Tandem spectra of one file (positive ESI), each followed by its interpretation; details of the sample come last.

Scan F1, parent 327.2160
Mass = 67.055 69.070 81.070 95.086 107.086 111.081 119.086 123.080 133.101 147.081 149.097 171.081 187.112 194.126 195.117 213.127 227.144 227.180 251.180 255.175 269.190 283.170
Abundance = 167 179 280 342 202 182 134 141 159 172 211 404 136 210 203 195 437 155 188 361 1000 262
label = [C5H7+] [C5H9+] [C6H9+] [C7H11+] [C8H11+] [C7H11O+] [C9H11+] [C8H11O+] [C10H13+] [C10H11O+] [C10H13O+] [C12H11O+] - - [C15H15+] [C15H17O+] [C16H19O+] [C17H23+] - [C18H23O+] - -
Call: Ion formula C18H31O5+; adduct and structure open. This ion alone may not settle the call. tR 6.0 min.

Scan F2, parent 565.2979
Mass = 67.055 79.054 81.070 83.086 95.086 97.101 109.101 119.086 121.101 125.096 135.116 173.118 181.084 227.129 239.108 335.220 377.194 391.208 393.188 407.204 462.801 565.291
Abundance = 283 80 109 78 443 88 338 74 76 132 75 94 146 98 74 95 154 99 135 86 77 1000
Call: Low-mass fragments fit 173.118 C9H17O3+, 125.096 C8H13O+, 121.101 C9H13+, 119.086 C9H11+, 109.101 C8H13+, 97.101 C7H13+, 95.086 C7H11+, 83.086 C6H11+, 81.070 C6H9+, 79.054 C6H7+, 67.055 C5H7+. Formula candidates: C28H46NaO10+ (88% of fragment height). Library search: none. tR 6.0 min.

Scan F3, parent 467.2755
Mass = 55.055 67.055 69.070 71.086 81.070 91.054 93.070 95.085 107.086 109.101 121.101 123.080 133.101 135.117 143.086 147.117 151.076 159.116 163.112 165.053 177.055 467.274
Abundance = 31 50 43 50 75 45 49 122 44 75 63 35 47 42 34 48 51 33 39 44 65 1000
label = [C4H7+] [C5H7+] [C5H9+] [C5H11+] [C6H9+] [C7H7+] [C7H9+] [C7H11+] [C8H11+] [C8H13+] [C9H13+] [C8H11O+] [C10H13+] [C10H15+] [C11H11+] [C11H15+] [C9H11O2+] [C12H15+] [C11H15O+] - [C10H9O3+] [precursor]
Call: Tentative composition C22H44O8P+. This scan alone may not settle the call. tR 6.0 min.

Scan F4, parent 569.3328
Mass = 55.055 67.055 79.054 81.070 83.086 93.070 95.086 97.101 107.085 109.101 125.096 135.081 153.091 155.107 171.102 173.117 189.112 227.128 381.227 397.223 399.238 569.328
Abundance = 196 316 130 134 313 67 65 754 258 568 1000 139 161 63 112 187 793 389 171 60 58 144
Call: Low-mass fragments fit 173.117 C9H17O3+, 171.102 C9H15O3+, 155.107 C9H15O2+, 153.091 C9H13O2+, 135.081 C9H11O+, 125.096 C8H13O+, 109.101 C8H13+, 107.085 C8H11+, 97.101 C7H13+, 95.086 C7H11+, 93.070 C7H9+, 83.086 C6H11+, 81.070 C6H9+, 79.054 C6H7+, 67.055 C5H7+, 55.055 C4H7+. Formula candidates: C30H49O10+ (100% of fragment height); C31H45N4O6+ (100% of fragment height). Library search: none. tR 6.0 min.

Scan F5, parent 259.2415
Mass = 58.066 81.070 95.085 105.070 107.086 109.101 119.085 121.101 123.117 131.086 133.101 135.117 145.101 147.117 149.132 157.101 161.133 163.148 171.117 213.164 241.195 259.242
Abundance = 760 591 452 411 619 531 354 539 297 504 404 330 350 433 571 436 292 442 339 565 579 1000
label = - [C6H9+] [C7H11+] [C8H9+] [C8H11+] [C8H13+] [C9H11+] [C9H13+] [C9H15+] [C10H11+] [C10H13+] [C10H15+] [C11H13+] [C11H15+] [C11H17+] - [C12H17+] [C12H19+] - - - [precursor]
Call: Tentative composition C19H31+. This spectrum alone may not be enough to confirm it. tR 6.0 min.

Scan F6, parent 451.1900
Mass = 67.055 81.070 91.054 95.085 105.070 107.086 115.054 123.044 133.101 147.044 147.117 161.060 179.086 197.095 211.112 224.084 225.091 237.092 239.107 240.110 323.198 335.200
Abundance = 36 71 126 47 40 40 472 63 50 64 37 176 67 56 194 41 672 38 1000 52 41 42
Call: Low-mass fragments fit 123.044 C7H7O2+, 115.054 C9H7+, 91.054 C7H7+, 81.070 C6H9+. Formula: undetermined. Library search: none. tR 6.0 min.

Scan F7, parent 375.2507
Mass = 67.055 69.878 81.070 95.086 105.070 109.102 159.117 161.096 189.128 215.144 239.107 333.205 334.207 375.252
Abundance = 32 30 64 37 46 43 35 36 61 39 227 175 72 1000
label = [C5H7+] - [C6H9+] [C7H11+] [C8H9+] [C8H13+] [C12H15+] [C11H13O+] [C13H17O+] [C15H19O+] - [C20H29O4+] - [precursor]
Call: Tentative composition C23H35O4+. This scan alone may not settle the call. tR 6.0 min.

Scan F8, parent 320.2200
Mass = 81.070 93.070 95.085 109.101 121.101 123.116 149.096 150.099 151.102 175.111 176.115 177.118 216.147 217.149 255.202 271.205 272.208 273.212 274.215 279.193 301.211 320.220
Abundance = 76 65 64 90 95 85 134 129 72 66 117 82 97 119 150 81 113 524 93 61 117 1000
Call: Low-mass fragments fit 149.096 C10H13O+, 123.116 C9H15+, 121.101 C9H13+, 109.101 C8H13+, 95.085 C7H11+, 93.070 C7H9+, 81.070 C6H9+. Formula: undetermined. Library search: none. tR 6.1 min.

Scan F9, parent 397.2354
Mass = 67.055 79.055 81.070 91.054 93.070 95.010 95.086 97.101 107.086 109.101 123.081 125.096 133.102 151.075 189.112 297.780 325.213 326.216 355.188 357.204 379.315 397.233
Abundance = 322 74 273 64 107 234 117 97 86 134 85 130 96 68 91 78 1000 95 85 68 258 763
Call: Low-mass fragments fit 151.075 C9H11O2+, 133.102 C10H13+, 125.096 C8H13O+, 123.081 C8H11O+, 109.101 C8H13+, 107.086 C8H11+, 97.101 C7H13+, 95.086 C7H11+, 93.070 C7H9+, 91.054 C7H7+, 81.070 C6H9+, 79.055 C6H7+, 67.055 C5H7+. Formula: undetermined. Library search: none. tR 6.1 min.

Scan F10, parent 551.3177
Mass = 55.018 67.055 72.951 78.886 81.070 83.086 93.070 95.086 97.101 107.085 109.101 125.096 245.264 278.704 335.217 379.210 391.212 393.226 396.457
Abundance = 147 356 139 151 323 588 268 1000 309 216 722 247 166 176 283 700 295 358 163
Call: Low-mass fragments fit 125.096 C8H13O+, 109.101 C8H13+, 107.085 C8H11+, 97.101 C7H13+, 95.086 C7H11+, 93.070 C7H9+, 83.086 C6H11+, 81.070 C6H9+, 67.055 C5H7+, 55.018 C3H3O+. Formula: undetermined. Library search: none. tR 6.1 min.

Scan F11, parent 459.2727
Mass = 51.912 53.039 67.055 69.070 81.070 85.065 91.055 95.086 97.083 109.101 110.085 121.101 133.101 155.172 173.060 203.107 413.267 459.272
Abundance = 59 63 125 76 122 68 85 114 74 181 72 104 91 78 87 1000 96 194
label = - [C4H5+] [C5H7+] [C5H9+] [C6H9+] [C5H9O+] [C7H7+] [C7H11+] - [C8H13+] - [C9H13+] [C10H13+] - [C11H9O2+] [C13H15O2+] [C26H37O4+] [precursor]
Call: Tentative composition C27H39O6+. tR 6.2 min.

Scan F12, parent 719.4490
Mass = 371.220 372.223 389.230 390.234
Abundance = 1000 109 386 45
label = [C21H32NaO4+] - [C21H34NaO5+] -
Call: Tentative composition C42H64NaO8+. tR 6.2 min.

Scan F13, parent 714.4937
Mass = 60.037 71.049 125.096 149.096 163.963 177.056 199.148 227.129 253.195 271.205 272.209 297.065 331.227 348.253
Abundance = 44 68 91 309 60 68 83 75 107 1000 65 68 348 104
label = - [C4H7O+] [C8H13O+] [C10H13O+] - - [C15H19+] [C12H19O4+] [C19H25+] [C19H27O+] - - [C21H31O3+] [C21H34NO3+]
Call: Tentative composition C42H68NO8+. This ion alone may not settle the call. tR 6.2 min.

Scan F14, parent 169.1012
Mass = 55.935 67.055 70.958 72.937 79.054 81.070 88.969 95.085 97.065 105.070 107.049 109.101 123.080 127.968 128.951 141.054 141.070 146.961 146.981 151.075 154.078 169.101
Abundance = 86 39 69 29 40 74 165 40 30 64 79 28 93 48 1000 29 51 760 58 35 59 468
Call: Tentative composition C13H13+. May be an in-source fragment. Some main peaks are unassigned, so the spectrum may be mixed. tR 6.2 min.

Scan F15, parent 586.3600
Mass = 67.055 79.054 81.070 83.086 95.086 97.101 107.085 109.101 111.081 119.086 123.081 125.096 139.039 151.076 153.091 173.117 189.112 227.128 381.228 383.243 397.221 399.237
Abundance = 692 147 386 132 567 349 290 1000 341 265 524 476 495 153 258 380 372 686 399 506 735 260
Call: Low-mass fragments fit 173.117 C9H17O3+, 151.076 C9H11O2+, 139.039 C7H7O3+, 125.096 C8H13O+, 123.081 C8H11O+, 119.086 C9H11+, 111.081 C7H11O+, 109.101 C8H13+, 107.085 C8H11+, 97.101 C7H13+, 95.086 C7H11+, 83.086 C6H11+, 81.070 C6H9+, 79.054 C6H7+, 67.055 C5H7+. Formula candidates: C29H53N3O7P+ (100% of fragment height). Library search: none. tR 6.3 min.

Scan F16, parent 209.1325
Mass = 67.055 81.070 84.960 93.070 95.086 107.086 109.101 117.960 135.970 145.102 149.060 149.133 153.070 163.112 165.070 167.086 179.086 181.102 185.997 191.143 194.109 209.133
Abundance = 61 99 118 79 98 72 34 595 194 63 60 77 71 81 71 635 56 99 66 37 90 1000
label = [C5H7+] [C6H9+] - [C7H9+] [C7H11+] [C8H11+] [C8H13+] - - [C11H13+] - - [C12H9+] - [C13H9+] [C13H11+] [C14H11+] [C14H13+] - - [C15H14+•] [precursor]
Call: Tentative composition C16H17+. tR 6.3 min.

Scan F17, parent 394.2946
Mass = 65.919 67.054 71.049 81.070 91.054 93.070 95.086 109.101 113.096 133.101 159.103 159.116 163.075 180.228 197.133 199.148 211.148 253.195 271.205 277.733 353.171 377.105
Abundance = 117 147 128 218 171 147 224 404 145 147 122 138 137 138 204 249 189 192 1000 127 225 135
label = - [C5H7+] [C4H7O+] [C6H9+] [C7H7+] [C7H9+] [C7H11+] [C8H13+] [C7H13O+] [C10H13+] - - [C10H11O2+] - [C15H17+] [C15H19+] [C16H19+] - - - - -
Call: Tentative composition C23H40NO4+. tR 6.3 min.

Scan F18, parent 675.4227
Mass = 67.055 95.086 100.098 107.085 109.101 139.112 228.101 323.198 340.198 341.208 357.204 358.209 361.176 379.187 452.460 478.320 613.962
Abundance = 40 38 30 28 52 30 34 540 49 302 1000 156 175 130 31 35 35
label = [C5H7+] - - - [C8H13+] - - [C20H28NaO2+] - [C20H30NaO3+] [C20H30NaO4+] - - [C22H28NaO4+] - - -
Call: Tentative composition C40H60NaO7+. tR 6.3 min.

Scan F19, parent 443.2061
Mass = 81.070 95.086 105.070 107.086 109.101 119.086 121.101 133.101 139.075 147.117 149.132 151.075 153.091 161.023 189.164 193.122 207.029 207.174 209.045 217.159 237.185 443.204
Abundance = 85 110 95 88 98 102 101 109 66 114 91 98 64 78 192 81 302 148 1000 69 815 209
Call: Formula candidates: C25H31O7+ (100% of fragment height). Under C25H31O7+: fragments: 237.185 C15H25O2+, 217.159 C15H21O+, 209.045 C10H9O5+, 207.174 C14H23O+, 207.029 C10H7O5+, 193.122 C12H17O2+, 189.164 C14H21+, 161.023 C9H5O3+, 153.091 C9H13O2+, 151.075 C9H11O2+, 149.132 C11H17+, 147.117 C11H15+, 139.075 C8H11O2+, 133.101 C10H13+, 121.101 C9H13+, 119.086 C9H11+, 109.101 C8H13+, 107.086 C8H11+, 105.070 C8H9+, 95.086 C7H11+, 81.070 C6H9+. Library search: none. tR 6.3 min.

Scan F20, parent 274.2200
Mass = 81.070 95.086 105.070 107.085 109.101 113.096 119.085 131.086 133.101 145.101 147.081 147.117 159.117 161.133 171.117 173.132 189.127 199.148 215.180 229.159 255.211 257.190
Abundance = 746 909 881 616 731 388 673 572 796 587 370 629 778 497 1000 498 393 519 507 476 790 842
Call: Low-mass fragments fit 113.096 C7H13O+. Formula: undetermined. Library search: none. tR 6.3 min.

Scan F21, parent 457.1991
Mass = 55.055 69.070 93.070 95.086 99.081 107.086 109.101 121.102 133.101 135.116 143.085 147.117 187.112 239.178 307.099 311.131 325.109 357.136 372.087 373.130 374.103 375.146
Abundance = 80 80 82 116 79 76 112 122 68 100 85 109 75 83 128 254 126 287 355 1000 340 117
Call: Tentative composition C24H30ClN4O3+. tR 6.4 min.

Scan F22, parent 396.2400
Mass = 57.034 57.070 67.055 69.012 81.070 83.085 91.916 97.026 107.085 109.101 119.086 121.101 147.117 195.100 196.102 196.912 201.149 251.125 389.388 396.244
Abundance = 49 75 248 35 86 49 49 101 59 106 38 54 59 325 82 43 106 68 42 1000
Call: Low-mass fragments fit 147.117 C11H15+, 121.101 C9H13+, 119.086 C9H11+, 109.101 C8H13+, 107.085 C8H11+, 83.085 C6H11+, 81.070 C6H9+, 67.055 C5H7+, 57.070 C4H9+, 57.034 C3H5O+. Formula candidates: C20H35N3O3P+ (68% of fragment height). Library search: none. tR 6.4 min.

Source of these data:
Mass spectrometer: Q Exactive
Preparation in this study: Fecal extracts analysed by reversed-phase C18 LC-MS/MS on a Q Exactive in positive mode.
Run type: medium control
Dataset: ONR Primary - Rat - fecal
Repository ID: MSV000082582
